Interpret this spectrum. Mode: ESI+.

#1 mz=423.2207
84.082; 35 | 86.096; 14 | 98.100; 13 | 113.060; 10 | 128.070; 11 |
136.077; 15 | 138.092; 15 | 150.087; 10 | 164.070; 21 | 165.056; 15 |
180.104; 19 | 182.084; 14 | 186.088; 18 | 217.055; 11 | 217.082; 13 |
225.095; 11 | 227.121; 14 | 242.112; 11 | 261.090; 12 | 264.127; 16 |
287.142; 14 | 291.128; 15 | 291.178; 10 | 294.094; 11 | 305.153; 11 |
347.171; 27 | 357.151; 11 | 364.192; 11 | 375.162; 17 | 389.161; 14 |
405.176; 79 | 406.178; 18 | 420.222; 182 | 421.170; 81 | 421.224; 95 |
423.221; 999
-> Low-mass fragments fit 86.096 C5H12N+, 84.082 C5H10N+. Retention 201 s.

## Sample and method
Source: Homo sapiens
Acquired on: maXis
Preparation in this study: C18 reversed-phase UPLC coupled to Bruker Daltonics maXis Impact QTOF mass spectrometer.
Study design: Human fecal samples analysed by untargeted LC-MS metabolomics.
Method: C18 reversed-phase UPLC, Bruker maXis Impact QTOF
Material: feces
Project: ONR - Human- QTOF
